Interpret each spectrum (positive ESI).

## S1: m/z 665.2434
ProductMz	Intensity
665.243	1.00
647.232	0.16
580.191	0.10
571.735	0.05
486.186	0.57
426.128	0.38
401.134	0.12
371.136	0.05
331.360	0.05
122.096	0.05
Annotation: Mass differences fit H2O to 647.232. The ion is C32H41O15+. This scan alone may not settle the call. Retention time: 345 s.

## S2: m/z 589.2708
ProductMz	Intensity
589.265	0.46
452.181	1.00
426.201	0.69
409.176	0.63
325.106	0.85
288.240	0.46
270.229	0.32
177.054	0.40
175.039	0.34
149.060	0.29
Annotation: No confident formula. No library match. Retention time: 336 s.

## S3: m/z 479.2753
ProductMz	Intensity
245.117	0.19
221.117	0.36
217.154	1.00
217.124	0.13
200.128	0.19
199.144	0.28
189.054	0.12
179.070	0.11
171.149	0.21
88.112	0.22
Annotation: Tentative composition C25H39N2O7+. Confidence 0.81. Retention time: 337 s.

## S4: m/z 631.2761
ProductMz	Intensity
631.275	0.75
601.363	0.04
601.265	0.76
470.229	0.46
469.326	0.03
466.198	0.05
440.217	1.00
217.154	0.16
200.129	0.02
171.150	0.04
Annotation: Mass differences fit CH2O to 601.265. Likely formula C34H38N4O8 ([M+H]+, ion C34H39N4O8+). Class: Tetrapyrroles and derivatives. This scan alone may not settle the call. Confidence 0.91. Retention time: 344 s.
Possible structures for C34H38N4O8 [M+H]+ (probability): 38% Brassica napus non-fluorescent chlorophyll catabolite 3, C=CC1=C(C)C(Cc2[nH]c(C3c4[nH]c(Cc5[nH]c(C=O)c(C)c5CCO)c(C)c4C(=O)C3C(=O)O)c(CCC(=O)O)c2C)NC1=O | 62% something else

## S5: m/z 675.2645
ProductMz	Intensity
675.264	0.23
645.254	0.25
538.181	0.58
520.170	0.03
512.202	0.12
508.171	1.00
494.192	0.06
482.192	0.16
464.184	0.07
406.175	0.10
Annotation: Mass differences fit CH2O to 645.254. Likely formula C35H38N4O10 ([M+H]+, ion C35H39N4O10+). This scan alone may not settle the call. Confidence 0.80. Retention time: 342 s.

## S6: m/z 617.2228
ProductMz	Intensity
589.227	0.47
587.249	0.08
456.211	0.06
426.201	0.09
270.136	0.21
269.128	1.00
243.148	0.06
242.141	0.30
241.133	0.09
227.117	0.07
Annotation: Mass differences fit CO to 589.227. The ion is C31H37O13+. This scan alone may not settle the call. Some main peaks are unassigned, so the spectrum may be mixed. Retention time: 344 s.

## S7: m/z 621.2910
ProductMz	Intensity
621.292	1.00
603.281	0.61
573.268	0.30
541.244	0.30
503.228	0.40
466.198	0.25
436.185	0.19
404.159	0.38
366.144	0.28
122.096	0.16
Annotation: Mass differences fit H2O to 603.281. Tentative composition C30H46NaO12+. This scan alone may not settle the call. Confidence 0.70. Retention time: 342 s.

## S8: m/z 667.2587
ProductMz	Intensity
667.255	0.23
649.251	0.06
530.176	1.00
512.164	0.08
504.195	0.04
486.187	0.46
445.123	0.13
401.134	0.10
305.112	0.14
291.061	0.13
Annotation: Tentative composition C32H43O15+. This ion alone may not settle the call. Retention time: 345 s.

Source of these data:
Organism or sample type: Selaginella kraussiana
MS platform: Orbitrap Fusion
Setting: botanical garden, adult live plants
Data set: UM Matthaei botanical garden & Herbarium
Keywords: Plant peptides
